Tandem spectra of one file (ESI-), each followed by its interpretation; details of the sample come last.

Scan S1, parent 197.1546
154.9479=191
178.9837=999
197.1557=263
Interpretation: Tentative composition C12H21O2-. Some main peaks are unassigned, so the spectrum may be mixed. The spectrum may be mixed. tR 7.7 min. CE 40.

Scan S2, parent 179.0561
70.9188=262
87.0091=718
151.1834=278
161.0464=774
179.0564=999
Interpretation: Ion C6H11O6-, likely [M-H]- of C6H12O6; structure open. tR 7.7 min. CE 30.
Peak assignments: m/z 87.0091 C3H3O3- | m/z 161.0464 C6H9O5- | m/z 179.0564 C6H11O6- (precursor)
Structure candidates for C6H12O6 [M-H]-, most likely first: myo-Inositol, OC1C(O)C(O)C(O)C(O)C1O, p=0.34 | other, p=0.66

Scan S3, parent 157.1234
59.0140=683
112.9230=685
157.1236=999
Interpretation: Ion C9H17O2-, likely [M-H]- of C9H18O2; structure open. The spectrum may be mixed. tR 7.9 min. CE 40.

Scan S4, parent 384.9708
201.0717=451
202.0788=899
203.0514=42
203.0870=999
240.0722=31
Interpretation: Formula candidates: C16H11Cl2O5S- (75% of fragment height). tR 7.9 min. CE 40.

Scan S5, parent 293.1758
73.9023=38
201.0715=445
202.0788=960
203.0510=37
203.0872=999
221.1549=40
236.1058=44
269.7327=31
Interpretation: Tentative composition C17H25O4-. Some main peaks are unassigned, so the spectrum may be mixed. tR 7.7 min. CE 40.

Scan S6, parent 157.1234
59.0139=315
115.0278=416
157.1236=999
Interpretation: Composition C9H17O2-; not identified further. This scan alone may not settle the call. The spectrum may be mixed. tR 7.9 min. CE 40.

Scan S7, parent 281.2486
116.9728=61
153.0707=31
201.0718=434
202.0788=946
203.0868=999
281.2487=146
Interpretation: Composition C18H33O2-; not identified further. Some main peaks are unassigned, so the spectrum may be mixed. tR 7.9 min. CE 40.

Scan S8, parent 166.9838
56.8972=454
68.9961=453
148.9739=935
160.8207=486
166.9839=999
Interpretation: Likely inorganic or metal-containing ion. tR 7.7 min. CE 40.

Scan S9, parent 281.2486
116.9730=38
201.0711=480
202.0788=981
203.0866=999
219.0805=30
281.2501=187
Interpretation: Composition C18H33O2-; not identified further. Some main peaks are unassigned, so the spectrum may be mixed. tR 7.8 min. CE 40.

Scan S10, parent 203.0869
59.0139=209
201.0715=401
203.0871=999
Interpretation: Tentative composition C16H11-. The spectrum may be mixed. tR 7.7 min. CE 40.

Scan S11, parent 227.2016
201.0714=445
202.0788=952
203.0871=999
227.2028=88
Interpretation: Composition C14H27O2-; not identified further. Some main peaks are unassigned, so the spectrum may be mixed. The spectrum may be mixed. tR 7.9 min. CE 40.

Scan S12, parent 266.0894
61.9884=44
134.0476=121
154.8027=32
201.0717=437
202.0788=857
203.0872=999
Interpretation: Tentative composition C10H12N5O4-. Some main peaks are unassigned, so the spectrum may be mixed. tR 7.7 min. CE 50.

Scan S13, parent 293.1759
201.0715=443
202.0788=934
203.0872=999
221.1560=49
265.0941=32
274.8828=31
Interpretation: Tentative composition C17H25O4-. Some main peaks are unassigned, so the spectrum may be mixed. tR 7.8 min. CE 40.

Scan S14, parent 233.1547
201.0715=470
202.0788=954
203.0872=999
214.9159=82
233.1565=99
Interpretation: Tentative composition C15H21O2-. Some main peaks are unassigned, so the spectrum may be mixed. The spectrum may be mixed. tR 7.8 min. CE 40.

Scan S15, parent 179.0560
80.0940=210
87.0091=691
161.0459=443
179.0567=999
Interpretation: Ion C6H11O6-, likely [M-H]- of C6H12O6; structure open. tR 8.0 min. CE 30.
Peak assignments: m/z 87.0091 C3H3O3- | m/z 161.0459 C6H9O5- | m/z 179.0567 C6H11O6- (precursor)
Structure candidates for C6H12O6 [M-H]-, most likely first: myo-Inositol, OC1C(O)C(O)C(O)C(O)C1O, p=0.34 | other, p=0.66

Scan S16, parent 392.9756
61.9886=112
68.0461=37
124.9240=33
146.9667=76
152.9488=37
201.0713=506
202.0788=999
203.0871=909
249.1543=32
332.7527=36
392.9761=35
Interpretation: Formula candidates: C18H11Cl2O4S- (59% of fragment height). tR 7.7 min. CE 40.

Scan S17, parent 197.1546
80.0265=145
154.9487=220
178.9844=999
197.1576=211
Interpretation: Tentative composition C12H21O2-. Some main peaks are unassigned, so the spectrum may be mixed. The spectrum may be mixed. tR 7.8 min. CE 40.

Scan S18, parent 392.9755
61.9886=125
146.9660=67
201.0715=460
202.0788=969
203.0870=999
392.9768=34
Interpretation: Formula candidates: C18H11Cl2O4S- (81% of fragment height). tR 7.8 min. CE 40.

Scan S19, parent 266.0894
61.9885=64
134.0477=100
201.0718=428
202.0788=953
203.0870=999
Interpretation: Tentative composition C10H12N5O4-. Some main peaks are unassigned, so the spectrum may be mixed. tR 7.8 min. CE 50.

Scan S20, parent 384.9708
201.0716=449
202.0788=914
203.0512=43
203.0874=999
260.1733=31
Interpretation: Formula candidates: C16H11Cl2O5S- (79% of fragment height). tR 7.7 min. CE 40.

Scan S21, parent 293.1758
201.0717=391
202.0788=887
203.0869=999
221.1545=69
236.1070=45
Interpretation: Tentative composition C17H25O4-. Some main peaks are unassigned, so the spectrum may be mixed. tR 7.9 min. CE 40.

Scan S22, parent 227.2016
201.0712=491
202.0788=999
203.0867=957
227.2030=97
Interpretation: Composition C14H27O2-; not identified further. Some main peaks are unassigned, so the spectrum may be mixed. The spectrum may be mixed. tR 7.7 min. CE 40.

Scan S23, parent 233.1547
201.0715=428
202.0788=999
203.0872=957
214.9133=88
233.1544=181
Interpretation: Tentative composition C15H21O2-. Some main peaks are unassigned, so the spectrum may be mixed. The spectrum may be mixed. tR 8.0 min. CE 40.

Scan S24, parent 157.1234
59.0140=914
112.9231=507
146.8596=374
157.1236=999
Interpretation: Ion C9H17O2-, likely [M-H]- of C9H18O2; structure open. The spectrum may be mixed. tR 7.8 min. CE 40.
Peak assignments: m/z 59.0140 C2H3O2- | m/z 157.1236 C9H17O2- (precursor)
Structure candidates for C9H18O2 [M-H]-, most likely first: Heptyl acetate, CCCCCCCOC(C)=O, p=0.32 | other, p=0.68

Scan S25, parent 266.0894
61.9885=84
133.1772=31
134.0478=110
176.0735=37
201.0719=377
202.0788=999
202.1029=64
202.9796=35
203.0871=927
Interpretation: Tentative composition C10H12N5O4-. Some main peaks are unassigned, so the spectrum may be mixed. tR 8.0 min. CE 50.

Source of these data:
Instrument: Thermo Orbitrap Exploris 120
Study design: Intestinal epithelial cell-specific TIGAR knockout mice were compared with floxed control mice to test whether accumulation of 6-phosphogluconate and lactate seen in TIGAR-knockout cells is conserved in vivo. Colon tissue from three mice per genotype was analysed by untargeted metabolomics.
Run type: pooled QC
Method: QC scan range m/z 150-400
Sample: chromatography: HILIC; Atlantis Premier BEH Z-HILIC Column (2.1 × 100 mm, 1.7 μm); material: Colon
Study: Untargeted metabolomics of the colon tissues from TIGARf/f mice and TIGARf/fVil1-Cre mice
